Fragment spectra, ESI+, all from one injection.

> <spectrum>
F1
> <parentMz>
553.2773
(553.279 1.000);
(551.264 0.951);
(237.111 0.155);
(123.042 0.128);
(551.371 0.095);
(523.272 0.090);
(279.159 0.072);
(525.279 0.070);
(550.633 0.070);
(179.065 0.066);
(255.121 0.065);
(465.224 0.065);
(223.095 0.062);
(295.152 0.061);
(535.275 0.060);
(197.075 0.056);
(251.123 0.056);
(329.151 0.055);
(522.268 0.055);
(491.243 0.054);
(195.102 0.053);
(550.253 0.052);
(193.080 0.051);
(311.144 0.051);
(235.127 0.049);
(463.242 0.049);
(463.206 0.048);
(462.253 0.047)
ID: Ion formula probably C30H42NaO8+. Retention 455 s.

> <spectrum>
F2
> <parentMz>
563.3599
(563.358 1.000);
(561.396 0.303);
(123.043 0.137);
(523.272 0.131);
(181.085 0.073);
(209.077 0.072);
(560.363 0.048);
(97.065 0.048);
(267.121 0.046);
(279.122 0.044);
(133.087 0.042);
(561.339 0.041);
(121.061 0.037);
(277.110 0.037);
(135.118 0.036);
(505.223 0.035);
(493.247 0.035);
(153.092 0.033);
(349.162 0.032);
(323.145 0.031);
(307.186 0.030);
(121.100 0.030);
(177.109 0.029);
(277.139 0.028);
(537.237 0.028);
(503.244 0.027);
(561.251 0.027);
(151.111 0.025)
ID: Low-mass fragments fit 153.092 C9H13O2+, 135.118 C10H15+. Retention 433 s.

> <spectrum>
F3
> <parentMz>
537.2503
(537.250 1.000) "precursor";
(464.219 0.386) "C31H30NO3+ (CH3N3O lost)";
(465.226 0.171) "C29H29N4O2+ (C3H4O2 lost)";
(340.318 0.131);
(283.264 0.071);
(535.234 0.069);
(463.256 0.069);
(237.111 0.068);
(137.056 0.061);
(123.041 0.058);
(211.093 0.055);
(509.252 0.053) "C31H33N4O3+ (CO lost)";
(209.082 0.048);
(195.098 0.047);
(197.078 0.046);
(293.138 0.046) "C17H17N4O+";
(481.257 0.042) "C30H33N4O2+ (C2O2 lost)";
(519.238 0.040) "C32H31N4O3+ (H2O lost)";
(478.237 0.040);
(441.222 0.039);
(408.234 0.039) "C29H30NO+";
(181.083 0.035);
(477.231 0.035) "C30H29N4O2+ (C2H4O2 lost)";
(510.243 0.035) "C31H32N3O4+ (HCN lost)";
(409.228 0.034) "C28H29N2O+";
(149.127 0.033);
(535.378 0.033);
(123.080 0.033) "C8H11O+"
ID: Likely formula C32H32N4O4 ([M+H]+, ion C32H33N4O4+). This scan alone may not settle the call. Retention 449 s.
Chance of each structure for C32H32N4O4 [M+H]+: 8% C=Cc1c(C)c2cc3nc(cc4[nH]c(cc5nc(cc1[nH]2)C(C)=C5CC)c(C)c4C(=O)O)C(CCC(=O)O)=C3C; 4% CCC1=C(C)C2=CC3=NC(=CC4=NC(=CC5=NC(=CC1=N2)C(C)=C5)C(C)=C4CCC(=O)O)C(CCC(=O)O)=C3C; 88% not listed

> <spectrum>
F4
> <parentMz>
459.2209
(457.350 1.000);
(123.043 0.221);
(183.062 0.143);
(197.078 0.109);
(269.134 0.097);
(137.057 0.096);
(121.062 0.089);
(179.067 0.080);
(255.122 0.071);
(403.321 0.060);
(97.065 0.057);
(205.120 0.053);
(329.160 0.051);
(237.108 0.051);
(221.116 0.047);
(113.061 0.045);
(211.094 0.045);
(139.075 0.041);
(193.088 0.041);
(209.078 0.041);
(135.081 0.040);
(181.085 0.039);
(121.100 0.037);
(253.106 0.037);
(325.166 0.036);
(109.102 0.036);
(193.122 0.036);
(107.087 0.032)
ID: Likely magnesium adduct ion: MgC16H38N3O8Cl+. Retention 475 s.

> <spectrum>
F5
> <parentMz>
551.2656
(551.264 1.000) "precursor";
(522.226 0.281);
(523.231 0.139);
(479.279 0.038) "C31H35N4O+ (C2O3 lost)";
(479.209 0.029) "C29H27N4O3+ (C4H8O lost)";
(524.239 0.027);
(549.349 0.026);
(123.041 0.025);
(508.234 0.025);
(237.113 0.021);
(181.085 0.021);
(450.247 0.020) "C31H32NO2+";
(509.254 0.020) "C31H33N4O3+ (C2H2O lost)";
(133.086 0.019);
(493.181 0.018);
(549.272 0.018);
(449.198 0.018) "C28H25N4O2+";
(463.206 0.017);
(493.277 0.017);
(137.057 0.016);
(495.223 0.016);
(494.235 0.015) "C32H32NO4+ (CH3N3 lost)";
(451.213 0.015) "C28H27N4O2+";
(492.248 0.014);
(521.247 0.014);
(293.137 0.013);
(363.120 0.013);
(99.044 0.012) "C5H7O2+"
ID: Likely formula C33H34N4O4 ([M+H]+, ion C33H35N4O4+). Class: Tetrapyrroles and derivatives. This scan alone may not settle the call. Retention 422 s.
Chance of each structure for C33H34N4O4 [M+H]+: 12% CCCC1=C(C)c2cc3nc(cc4[nH]c(cc5[nH]c6c(c1n2)C(=O)OC(=O)c6c5C)C(CC)C4C)C(C(C)=O)=C3C; 3% CCC1=C(C)C2=NC1=CC1=NC3=C(C(=O)OC(=O)C3=C1C)C1=NC(=CC3=NC(=C2)C(CC)=C3C)C(C)C1CCCO (in silico); 85% not listed

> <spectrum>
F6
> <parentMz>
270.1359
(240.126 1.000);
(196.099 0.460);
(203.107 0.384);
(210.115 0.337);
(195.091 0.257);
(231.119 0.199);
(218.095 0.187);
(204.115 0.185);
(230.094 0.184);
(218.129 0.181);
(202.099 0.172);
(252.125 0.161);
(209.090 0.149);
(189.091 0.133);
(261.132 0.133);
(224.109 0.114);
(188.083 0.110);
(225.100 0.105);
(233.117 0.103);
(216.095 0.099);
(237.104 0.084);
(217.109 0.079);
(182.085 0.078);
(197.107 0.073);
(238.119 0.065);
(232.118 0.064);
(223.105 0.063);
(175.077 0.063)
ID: Precursor loses H2O to 252.125, CH2O to 240.126, C2H4O2 to 210.115. Retention 473 s.

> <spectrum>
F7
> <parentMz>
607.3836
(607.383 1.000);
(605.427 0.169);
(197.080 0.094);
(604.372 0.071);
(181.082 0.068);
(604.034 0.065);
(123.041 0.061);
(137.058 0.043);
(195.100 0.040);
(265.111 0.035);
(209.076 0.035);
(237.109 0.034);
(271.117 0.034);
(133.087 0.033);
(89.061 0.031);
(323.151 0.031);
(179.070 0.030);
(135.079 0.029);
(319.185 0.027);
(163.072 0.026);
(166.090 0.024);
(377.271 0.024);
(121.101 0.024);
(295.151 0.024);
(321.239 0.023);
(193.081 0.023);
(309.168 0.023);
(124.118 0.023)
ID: Low-mass fragments fit 121.101 C9H13+. Retention 432 s.

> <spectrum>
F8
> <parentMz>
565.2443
(565.245 1.000) "precursor";
(123.042 0.031);
(537.249 0.029) "C32H33N4O4+ (CO lost)";
(563.361 0.022);
(506.232 0.021);
(521.259 0.019) "C32H33N4O3+ (CO2 lost)";
(550.215 0.017);
(507.230 0.015) "C32H31N2O4+ (CH2N2O lost)";
(523.262 0.015);
(209.080 0.014);
(538.250 0.012);
(492.219 0.012) "C32H30NO4+ (CH3N3O lost)";
(493.256 0.012);
(539.278 0.011);
(463.228 0.011);
(522.262 0.011);
(267.123 0.010);
(540.281 0.010);
(123.078 0.010) "C3H11N2O3+";
(479.214 0.010);
(233.115 0.010) "C9H17N2O5+";
(179.068 0.010);
(229.098 0.009) "C13H13N2O2+";
(563.287 0.009);
(251.121 0.009);
(177.086 0.009);
(221.119 0.009);
(293.135 0.008)
ID: Likely formula C33H32N4O5 ([M+H]+, ion C33H33N4O5+). This scan alone may not settle the call. Retention 417 s.
Chance of each structure for C33H32N4O5 [M+H]+: 16% C=CC1=C(C)c2nc1cc1[nH]c(cc3nc(cc4[nH]c([o+]2)c(C=C)c4C)C(C)=C3CCC(=O)O)c(CCC(=O)[O-])c1C; 3% C=Cc1c(C)c2cc3nc(c4c5nc(cc6[nH]c(cc1[nH]2)c(C)c6CC)C(C)=C5C(=O)OC(=O)C4)C(CCC(=O)O)C3; 81% not listed

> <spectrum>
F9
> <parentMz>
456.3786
(298.238 1.000) "C17H32NO3+";
(456.380 0.622) "precursor";
(439.355 0.461) "C25H47N2O4+ (NH3 lost)";
(299.241 0.248);
(142.124 0.173) "C8H16NO+";
(440.357 0.116);
(171.150 0.082) "C9H19N2O+";
(177.089 0.081);
(181.084 0.078);
(123.080 0.078) "C8H11O+";
(123.040 0.076);
(143.126 0.070);
(438.371 0.065) "C25H48N3O3+ (H2O lost)";
(209.082 0.065);
(137.058 0.064);
(139.005 0.062);
(165.052 0.062);
(194.094 0.056);
(111.045 0.047) "C6H7O2+";
(309.133 0.046);
(183.065 0.045);
(207.055 0.045);
(255.126 0.045)
ID: Likely formula C25H49N3O4 ([M+H]+, ion C25H50N3O4+). This scan alone may not settle the call. Retention 278 s.

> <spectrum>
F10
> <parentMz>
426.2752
(301.191 1.000) "C18H25N2O2+";
(426.275 0.537) "precursor";
(302.196 0.173);
(272.152 0.165);
(300.184 0.099);
(126.092 0.077) "C7H12NO+";
(181.087 0.043);
(241.173 0.042);
(303.166 0.041);
(122.096 0.039);
(273.163 0.037);
(284.172 0.032);
(166.085 0.027);
(227.156 0.027);
(213.145 0.024);
(83.087 0.023);
(303.197 0.022);
(312.211 0.022);
(123.079 0.022);
(147.115 0.021);
(83.047 0.021);
(271.147 0.021);
(383.181 0.021);
(123.042 0.021);
(237.111 0.019);
(269.105 0.019);
(276.196 0.018);
(253.160 0.018)
ID: Ion formula probably C25H36N3O3+. Retention 266 s.

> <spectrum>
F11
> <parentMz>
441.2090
(123.043 1.000);
(237.108 0.563);
(97.064 0.494) "C6H9O+";
(181.081 0.477);
(121.061 0.466);
(139.073 0.424) "C6H12NaO2+";
(255.121 0.396);
(123.082 0.366);
(183.065 0.337);
(295.150 0.333);
(439.223 0.322);
(193.083 0.318);
(107.082 0.284);
(137.097 0.273) "C9H13O+";
(95.085 0.269) "C7H11+";
(177.091 0.267);
(149.134 0.254);
(267.123 0.246);
(239.088 0.239) "C10H16NaO5+";
(253.145 0.237) "C14H21O4+";
(147.117 0.227) "C11H15+";
(137.055 0.225);
(179.145 0.220);
(261.134 0.212) "C12H21O6+";
(178.096 0.210);
(80.025 0.206);
(159.115 0.201);
(279.117 0.195)
ID: Likely formula C20H34O9 ([M+Na]+, ion C20H34NaO9+). This scan alone may not settle the call. Retention 453 s.

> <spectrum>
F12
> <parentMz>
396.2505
(224.237 1.000) "C15H30N+";
(225.240 0.152);
(242.246 0.127) "C15H32NO+";
(378.240 0.078) "C18H37NO5P+ (H2O lost)";
(155.008 0.075);
(209.076 0.066);
(171.066 0.062);
(84.081 0.060) "C5H10N+";
(322.217 0.058) "C15H33NO4P+ (C3H6O2 lost)";
(157.101 0.056) "C12H13+";
(225.071 0.056);
(177.129 0.050);
(268.260 0.050)
ID: Likely formula C18H38NO6P ([M+H]+, ion C18H39NO6P+). Retention 345 s.

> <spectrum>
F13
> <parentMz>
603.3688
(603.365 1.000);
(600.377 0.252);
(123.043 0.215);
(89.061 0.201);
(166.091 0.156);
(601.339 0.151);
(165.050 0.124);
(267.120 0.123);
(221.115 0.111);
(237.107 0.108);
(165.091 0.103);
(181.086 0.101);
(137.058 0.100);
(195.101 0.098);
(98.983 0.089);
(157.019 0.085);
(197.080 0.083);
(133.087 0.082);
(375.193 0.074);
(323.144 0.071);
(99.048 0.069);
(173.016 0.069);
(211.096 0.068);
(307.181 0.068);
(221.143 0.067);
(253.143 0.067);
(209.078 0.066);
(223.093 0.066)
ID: Low-mass fragments fit 89.061 C4H9O2+. Retention 427 s.

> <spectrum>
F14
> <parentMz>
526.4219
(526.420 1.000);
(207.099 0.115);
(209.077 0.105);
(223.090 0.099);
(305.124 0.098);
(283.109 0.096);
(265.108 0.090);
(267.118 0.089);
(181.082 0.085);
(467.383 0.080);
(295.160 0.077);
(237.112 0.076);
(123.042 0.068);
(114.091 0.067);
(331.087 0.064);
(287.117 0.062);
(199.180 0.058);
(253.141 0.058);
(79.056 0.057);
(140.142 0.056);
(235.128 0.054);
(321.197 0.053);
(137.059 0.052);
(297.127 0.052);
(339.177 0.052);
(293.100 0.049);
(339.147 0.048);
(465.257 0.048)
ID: Ion formula probably C29H56N3O5+. This scan alone may not settle the call. Retention 286 s.

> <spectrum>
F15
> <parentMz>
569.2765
(569.275 1.000) "precursor";
(567.258 0.293);
(566.247 0.208);
(123.041 0.150);
(479.245 0.133) "C30H31N4O2+ (C3H6O3 lost)";
(133.088 0.116);
(478.237 0.085);
(121.062 0.057);
(523.267 0.057) "C32H35N4O3+ (CH2O2 lost)";
(89.060 0.056);
(211.093 0.052);
(193.084 0.051);
(209.080 0.051);
(237.109 0.050);
(309.128 0.047) "C23H17O+";
(181.085 0.047);
(551.267 0.047) "C33H35N4O4+ (H2O lost)";
(123.081 0.042) "C8H11O+";
(223.097 0.041);
(251.062 0.039);
(313.165 0.038) "C17H21N4O2+";
(295.148 0.038);
(121.100 0.037) "C9H13+";
(251.126 0.036);
(480.252 0.036);
(271.115 0.035);
(265.106 0.033);
(540.277 0.031)
ID: Ion formula probably C33H37N4O5+. Retention 427 s.

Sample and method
Species: Ceratotherium simum simum
Mass spectrometer: maXis
Preparation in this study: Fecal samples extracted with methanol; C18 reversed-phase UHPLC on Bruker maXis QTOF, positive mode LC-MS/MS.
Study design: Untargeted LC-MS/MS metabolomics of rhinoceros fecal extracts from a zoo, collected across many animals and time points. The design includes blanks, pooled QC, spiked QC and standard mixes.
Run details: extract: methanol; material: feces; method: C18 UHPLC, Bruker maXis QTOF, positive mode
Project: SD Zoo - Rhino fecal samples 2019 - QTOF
Keywords: rhino, transition, fecal metabolome
Repository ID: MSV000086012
